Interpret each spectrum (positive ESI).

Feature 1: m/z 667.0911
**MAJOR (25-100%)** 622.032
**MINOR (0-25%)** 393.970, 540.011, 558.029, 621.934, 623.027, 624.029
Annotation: Likely inorganic or metal-containing ion. This scan alone may not settle the call. Estimated probability 0.55. tR 0.2 min.

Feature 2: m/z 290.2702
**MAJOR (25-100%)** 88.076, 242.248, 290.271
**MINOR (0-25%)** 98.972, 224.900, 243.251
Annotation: Tentative composition C16H36NO3+. Estimated probability 0.60. tR 5.2 min.
Assigned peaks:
m/z 88.076 C4H10NO+
m/z 242.248 C15H32NO+ (loss of CH4O2)
m/z 290.271 precursor
Chance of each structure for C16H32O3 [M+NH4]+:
16-hydroxypalmitic acid, O=C(O)CCCCCCCCCCCCCCCO 14%
something else 86%

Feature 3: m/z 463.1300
**MAJOR (25-100%)** 223.064, 225.043, 281.053, 299.064, 300.064
**MINOR (0-25%)** 149.046, 207.033, 208.025, 224.068, 226.049, 227.041, 228.041, 265.020, 267.000, 282.051, 283.050, 285.012, 297.081, 301.061, 355.065, 356.073, 359.025
Annotation: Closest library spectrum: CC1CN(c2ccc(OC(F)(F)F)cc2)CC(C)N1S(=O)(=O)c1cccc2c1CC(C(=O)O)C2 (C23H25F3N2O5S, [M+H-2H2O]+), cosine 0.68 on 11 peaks; too weak to name it. No formula scored well. tR 7.7 min.

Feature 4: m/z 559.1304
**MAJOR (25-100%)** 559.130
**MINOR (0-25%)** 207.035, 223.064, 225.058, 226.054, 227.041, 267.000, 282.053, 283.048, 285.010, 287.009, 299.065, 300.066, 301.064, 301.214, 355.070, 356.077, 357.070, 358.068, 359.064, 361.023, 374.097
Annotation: Likely siloxane background ion. This scan alone may not settle the call. Estimated probability 0.93. tR 8.4 min.

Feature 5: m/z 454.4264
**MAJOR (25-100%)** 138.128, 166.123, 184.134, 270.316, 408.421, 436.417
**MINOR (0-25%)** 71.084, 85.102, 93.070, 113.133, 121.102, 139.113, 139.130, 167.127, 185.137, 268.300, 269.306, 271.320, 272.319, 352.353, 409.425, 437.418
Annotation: Tentatively 10-(octadecylamino)-10-oxodecanoic acid, CCCCCCCCCCCCCCCCCCNC(=O)CCCCCCCCC(=O)O or a related isomer (C28H55NO3, [M+H]+). Estimated probability 0.69. tR 9.2 min.
Assigned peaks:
m/z 85.102 C6H13+
m/z 93.070 C7H9+
m/z 121.102 C9H13+
m/z 138.128 C9H16N+
m/z 139.113 C9H15O+
m/z 166.123 C10H16NO+
m/z 268.300 C18H38N+
m/z 270.316 C18H40N+
m/z 408.421 C27H54NO+ (loss of CH2O2)
m/z 436.417 C28H54NO2+ (loss of H2O)
Chance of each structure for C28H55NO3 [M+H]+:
10-(octadecylamino)-10-oxodecanoic acid, CCCCCCCCCCCCCCCCCCNC(=O)CCCCCCCCC(=O)O 69%
something else 31%

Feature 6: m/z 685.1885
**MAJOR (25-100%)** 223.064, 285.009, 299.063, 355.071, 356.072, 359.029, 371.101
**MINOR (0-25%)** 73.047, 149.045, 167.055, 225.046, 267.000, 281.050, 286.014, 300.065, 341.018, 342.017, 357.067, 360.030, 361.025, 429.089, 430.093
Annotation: Likely siloxane background ion. Estimated probability 0.95. tR 9.5 min.

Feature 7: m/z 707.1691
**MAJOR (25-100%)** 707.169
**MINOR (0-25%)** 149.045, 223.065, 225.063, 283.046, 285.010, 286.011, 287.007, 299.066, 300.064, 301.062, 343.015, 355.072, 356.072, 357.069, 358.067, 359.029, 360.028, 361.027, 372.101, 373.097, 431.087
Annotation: Likely siloxane background ion. This scan alone may not settle the call. Estimated probability 0.93. tR 9.5 min.

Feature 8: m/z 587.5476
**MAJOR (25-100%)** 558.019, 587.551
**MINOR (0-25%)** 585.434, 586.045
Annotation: Composition C36H72N2NaO2+; not identified further. This ion alone may not settle the call. tR 9.6 min.

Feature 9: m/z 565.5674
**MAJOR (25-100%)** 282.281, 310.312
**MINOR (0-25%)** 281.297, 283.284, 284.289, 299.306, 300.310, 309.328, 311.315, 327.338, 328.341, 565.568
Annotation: Likely N-[2-(hexadecanoylamino)ethyl]octadecanamide, CCCCCCCCCCCCCCCCCC(=O)NCCNC(=O)CCCCCCCCCCCCCCC or a close isomer (C36H72N2O2, [M+H]+). Likely class: Fatty Acyls. Estimated probability 0.73. tR 9.7 min.
Assigned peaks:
m/z 281.297 C18H37N2+
m/z 282.281 C18H36NO+
m/z 299.306 C18H39N2O+
m/z 309.328 C20H41N2+
m/z 310.312 C20H40NO+
m/z 327.338 C20H43N2O+
m/z 565.568 precursor
Chance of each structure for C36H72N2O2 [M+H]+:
N-[2-(hexadecanoylamino)ethyl]octadecanamide, CCCCCCCCCCCCCCCCCC(=O)NCCNC(=O)CCCCCCCCCCCCCCC 73%
something else 27%

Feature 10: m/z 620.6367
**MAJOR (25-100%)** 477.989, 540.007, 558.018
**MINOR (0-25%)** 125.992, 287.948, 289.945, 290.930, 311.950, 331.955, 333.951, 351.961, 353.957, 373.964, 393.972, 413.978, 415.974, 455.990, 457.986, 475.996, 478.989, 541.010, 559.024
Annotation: Likely inorganic or metal-containing ion. Estimated probability 0.80. tR 9.8 min.

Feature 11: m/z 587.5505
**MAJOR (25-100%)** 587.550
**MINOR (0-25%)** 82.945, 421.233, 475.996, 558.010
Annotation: Likely inorganic or metal-containing ion. This scan alone may not settle the call. Estimated probability 0.78. tR 10.3 min.

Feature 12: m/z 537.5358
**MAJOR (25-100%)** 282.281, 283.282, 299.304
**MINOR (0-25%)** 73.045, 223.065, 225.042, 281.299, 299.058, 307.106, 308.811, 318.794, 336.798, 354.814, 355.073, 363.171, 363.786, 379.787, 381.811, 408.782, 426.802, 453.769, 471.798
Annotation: Composition C34H69N2O2+; not identified further. This scan alone may not settle the call. tR 10.3 min.

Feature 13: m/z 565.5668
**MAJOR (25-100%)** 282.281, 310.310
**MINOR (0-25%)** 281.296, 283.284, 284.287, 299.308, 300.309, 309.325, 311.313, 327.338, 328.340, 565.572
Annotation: Tentative composition C36H73N2O2+. This spectrum alone may not be enough to confirm it. Estimated probability 0.83. tR 10.3 min.
Assigned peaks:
m/z 281.296 C18H37N2+
m/z 309.325 C20H41N2+
m/z 310.310 C20H40NO+
m/z 327.338 C20H43N2O+
m/z 565.572 precursor
Chance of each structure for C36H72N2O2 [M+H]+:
N-[2-(hexadecanoylamino)ethyl]octadecanamide, CCCCCCCCCCCCCCCCCC(=O)NCCNC(=O)CCCCCCCCCCCCCCC 11%
CCCCCCCCCCCCCCCC(=O)NCCN(CC)C(=O)CCCCCCCCCCCCCCC (in silico) 5%
something else 84%

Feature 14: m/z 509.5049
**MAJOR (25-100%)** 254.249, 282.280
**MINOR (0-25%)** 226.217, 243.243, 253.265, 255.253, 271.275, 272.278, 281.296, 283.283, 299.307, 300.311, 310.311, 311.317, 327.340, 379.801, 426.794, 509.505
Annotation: Tentatively N-[2-(tetradecanoylamino)ethyl]hexadecanamide, CCCCCCCCCCCCCCCC(=O)NCCNC(=O)CCCCCCCCCCCCC or a related isomer (C32H64N2O2, [M+H]+). Likely class: Fatty Acyls. Estimated probability 0.50. tR 10.6 min.
Assigned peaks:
m/z 226.217 C14H28NO+
m/z 253.265 C16H33N2+
m/z 254.249 C16H32NO+
m/z 271.275 C16H35N2O+
m/z 281.296 C18H37N2+
m/z 282.280 C18H36NO+
m/z 299.307 C18H39N2O+
m/z 310.311 C20H40NO+
m/z 509.505 precursor
Chance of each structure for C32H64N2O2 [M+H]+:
N-[2-(tetradecanoylamino)ethyl]hexadecanamide, CCCCCCCCCCCCCCCC(=O)NCCNC(=O)CCCCCCCCCCCCC 50%
something else 50%

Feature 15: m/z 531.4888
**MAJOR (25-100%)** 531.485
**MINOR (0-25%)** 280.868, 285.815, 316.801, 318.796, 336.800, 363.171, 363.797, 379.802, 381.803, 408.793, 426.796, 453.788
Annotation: Composition C32H64N2NaO2+; not identified further. This ion alone may not settle the call. tR 10.6 min.

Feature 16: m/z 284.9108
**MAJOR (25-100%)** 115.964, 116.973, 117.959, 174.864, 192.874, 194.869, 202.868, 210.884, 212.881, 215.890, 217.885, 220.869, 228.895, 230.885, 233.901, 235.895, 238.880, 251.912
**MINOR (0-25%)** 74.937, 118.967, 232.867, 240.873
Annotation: Likely inorganic or metal-containing ion. Estimated probability 0.80. tR 10.7 min.

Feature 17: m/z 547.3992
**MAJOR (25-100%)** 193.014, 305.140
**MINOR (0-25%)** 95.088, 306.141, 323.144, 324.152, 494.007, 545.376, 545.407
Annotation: C33H55O6+; most likely C33H54O6 as [M+H]+. No structure assigned. Estimated probability 0.99. tR 10.7 min.
Assigned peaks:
m/z 193.014 C9H5O5+
m/z 305.140 C17H21O5+
Chance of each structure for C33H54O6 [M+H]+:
Tris(2-ethylhexyl)trimellitate, CCCCC(CC)COC(=O)c1ccc(C(=O)OCC(CC)CCCC)c(C(=O)OCC(CC)CCCC)c1 27%
trioctyl benzene-1,2,4-tricarboxylate, CCCCCCCCOC(=O)c1ccc(C(=O)OCCCCCCCC)c(C(=O)OCCCCCCCC)c1 19%
tris(6-methylheptyl) benzene-1,2,4-tricarboxylate, CC(C)CCCCCOC(=O)c1ccc(C(=O)OCCCCCC(C)C)c(C(=O)OCCCCCC(C)C)c1 5%
trioctan-2-yl benzene-1,2,4-tricarboxylate, CCCCCCC(C)OC(=O)c1ccc(C(=O)OC(C)CCCCCC)c(C(=O)OC(C)CCCCCC)c1 4%
something else 45%

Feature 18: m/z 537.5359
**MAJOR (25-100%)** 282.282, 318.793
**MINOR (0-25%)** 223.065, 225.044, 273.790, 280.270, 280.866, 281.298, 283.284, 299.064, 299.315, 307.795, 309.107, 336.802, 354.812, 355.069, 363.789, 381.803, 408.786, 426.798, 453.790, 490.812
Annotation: Tentative composition C34H69N2O2+. This scan alone may not settle the call. Some main peaks are unassigned, so the spectrum may be mixed. tR 10.8 min.

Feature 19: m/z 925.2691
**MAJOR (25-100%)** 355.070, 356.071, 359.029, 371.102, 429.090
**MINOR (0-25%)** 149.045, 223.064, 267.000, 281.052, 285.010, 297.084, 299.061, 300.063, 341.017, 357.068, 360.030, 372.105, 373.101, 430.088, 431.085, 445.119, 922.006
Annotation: Likely siloxane background ion. Estimated probability 0.95. tR 10.8 min.

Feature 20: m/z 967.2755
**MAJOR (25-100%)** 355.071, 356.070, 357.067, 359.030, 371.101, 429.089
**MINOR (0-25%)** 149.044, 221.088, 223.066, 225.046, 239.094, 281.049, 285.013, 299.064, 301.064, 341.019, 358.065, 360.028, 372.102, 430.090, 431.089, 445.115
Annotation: Likely siloxane background ion. Estimated probability 0.95. tR 10.9 min.

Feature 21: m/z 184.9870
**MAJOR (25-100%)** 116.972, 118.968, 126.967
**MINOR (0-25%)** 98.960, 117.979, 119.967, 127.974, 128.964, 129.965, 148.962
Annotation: Likely inorganic or metal-containing ion. Estimated probability 0.80. tR 11.0 min.

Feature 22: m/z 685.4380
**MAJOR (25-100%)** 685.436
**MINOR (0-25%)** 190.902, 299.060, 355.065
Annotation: Likely siloxane background ion. This scan alone may not settle the call. Estimated probability 0.93. tR 11.2 min.

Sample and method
Instrument: maXis
Sample metadata: run type: blank
Project: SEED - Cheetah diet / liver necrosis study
Keywords: cheetah, liver, diet, food, fecal
